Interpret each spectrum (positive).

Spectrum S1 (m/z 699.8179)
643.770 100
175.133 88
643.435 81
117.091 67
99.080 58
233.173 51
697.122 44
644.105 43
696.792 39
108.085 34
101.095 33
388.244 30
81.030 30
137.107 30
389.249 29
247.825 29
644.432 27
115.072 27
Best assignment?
Small ions: 137.107 C8H13N2+, 99.080 C6H11O+. It comes off at 9.1 min.

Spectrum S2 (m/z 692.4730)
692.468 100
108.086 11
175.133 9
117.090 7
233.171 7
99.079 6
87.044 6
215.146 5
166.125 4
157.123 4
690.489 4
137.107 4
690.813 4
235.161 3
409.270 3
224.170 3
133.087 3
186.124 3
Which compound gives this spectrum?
Small ions: 137.107 C8H13N2+, 87.044 C4H7O2+. It comes off at 9.1 min.

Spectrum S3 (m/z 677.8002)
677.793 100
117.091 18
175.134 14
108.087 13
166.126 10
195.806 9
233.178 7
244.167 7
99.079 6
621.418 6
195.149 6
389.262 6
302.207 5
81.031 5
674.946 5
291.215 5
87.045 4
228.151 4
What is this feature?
Small ions: 117.091 C6H13O2+, 87.045 C4H7O2+. It comes off at 9.1 min.

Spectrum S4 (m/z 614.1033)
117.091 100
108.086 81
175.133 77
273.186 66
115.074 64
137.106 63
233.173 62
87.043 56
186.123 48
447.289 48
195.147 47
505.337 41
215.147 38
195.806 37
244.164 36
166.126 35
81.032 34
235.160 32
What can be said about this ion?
Unknown. It comes off at 9.1 min.

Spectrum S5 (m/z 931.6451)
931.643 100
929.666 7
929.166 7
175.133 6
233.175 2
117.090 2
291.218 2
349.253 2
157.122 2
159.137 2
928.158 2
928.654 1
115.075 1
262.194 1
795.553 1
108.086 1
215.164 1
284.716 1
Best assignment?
Small ions: 115.075 C6H11O2+. It comes off at 9.1 min.

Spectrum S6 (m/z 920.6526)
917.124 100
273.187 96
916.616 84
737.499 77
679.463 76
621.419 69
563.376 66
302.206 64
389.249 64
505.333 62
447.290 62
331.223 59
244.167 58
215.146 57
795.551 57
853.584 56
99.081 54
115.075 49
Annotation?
Small ions: 115.075 C6H11O2+, 99.081 C6H11O+. It comes off at 9.1 min.

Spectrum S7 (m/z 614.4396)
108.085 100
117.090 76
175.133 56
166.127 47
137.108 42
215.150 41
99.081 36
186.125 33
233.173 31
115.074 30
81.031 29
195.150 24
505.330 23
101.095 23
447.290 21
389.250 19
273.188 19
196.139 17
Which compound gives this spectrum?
Small ions: 137.108 C8H13N2+, 99.081 C6H11O+. It comes off at 9.1 min.

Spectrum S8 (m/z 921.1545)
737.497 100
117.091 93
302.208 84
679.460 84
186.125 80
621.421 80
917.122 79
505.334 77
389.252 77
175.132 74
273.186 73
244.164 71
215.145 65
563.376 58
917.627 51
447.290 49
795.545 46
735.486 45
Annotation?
Small ions: 117.091 C6H13O2+. It comes off at 9.2 min.

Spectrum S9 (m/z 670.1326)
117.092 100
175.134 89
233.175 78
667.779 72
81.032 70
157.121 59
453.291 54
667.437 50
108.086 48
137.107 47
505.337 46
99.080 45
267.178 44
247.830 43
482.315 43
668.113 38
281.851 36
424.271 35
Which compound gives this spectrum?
Small ions: 137.107 C8H13N2+. It comes off at 9.2 min.

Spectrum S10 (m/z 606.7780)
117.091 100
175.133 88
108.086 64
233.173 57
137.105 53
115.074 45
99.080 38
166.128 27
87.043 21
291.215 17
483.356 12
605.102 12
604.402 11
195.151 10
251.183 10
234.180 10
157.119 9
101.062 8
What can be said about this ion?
Small ions: 117.091 C6H13O2+. It comes off at 9.2 min.

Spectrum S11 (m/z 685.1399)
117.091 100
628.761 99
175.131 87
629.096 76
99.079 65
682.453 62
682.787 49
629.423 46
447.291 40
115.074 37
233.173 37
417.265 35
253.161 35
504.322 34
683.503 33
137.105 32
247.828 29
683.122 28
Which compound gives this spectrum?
Small ions: 117.091 C6H13O2+. It comes off at 9.2 min.

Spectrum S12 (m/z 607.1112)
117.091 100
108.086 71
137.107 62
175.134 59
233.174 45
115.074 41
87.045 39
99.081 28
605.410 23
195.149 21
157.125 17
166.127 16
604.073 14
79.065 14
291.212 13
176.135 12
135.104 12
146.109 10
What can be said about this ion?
Small ions: 137.107 C8H13N2+, 117.091 C6H13O2+, 99.081 C6H11O+. It comes off at 9.2 min.

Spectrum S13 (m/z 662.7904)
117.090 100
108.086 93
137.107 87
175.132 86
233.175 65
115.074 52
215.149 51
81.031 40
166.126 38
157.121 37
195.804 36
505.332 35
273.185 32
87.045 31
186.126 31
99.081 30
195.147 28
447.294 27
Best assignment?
Small ions: 137.107 C8H13N2+. It comes off at 9.2 min.

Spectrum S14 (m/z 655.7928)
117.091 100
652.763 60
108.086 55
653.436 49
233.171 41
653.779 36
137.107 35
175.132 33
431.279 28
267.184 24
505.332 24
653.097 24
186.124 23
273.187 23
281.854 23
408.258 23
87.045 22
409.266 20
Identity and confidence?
Small ions: 137.107 C8H13N2+. It comes off at 9.2 min.

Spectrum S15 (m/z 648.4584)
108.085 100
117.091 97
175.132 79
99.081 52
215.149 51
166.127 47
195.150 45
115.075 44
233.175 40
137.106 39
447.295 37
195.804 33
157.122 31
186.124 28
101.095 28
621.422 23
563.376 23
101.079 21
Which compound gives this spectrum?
Small ions: 137.106 C8H13N2+, 117.091 C6H13O2+, 115.075 C6H11O2+. It comes off at 9.3 min.
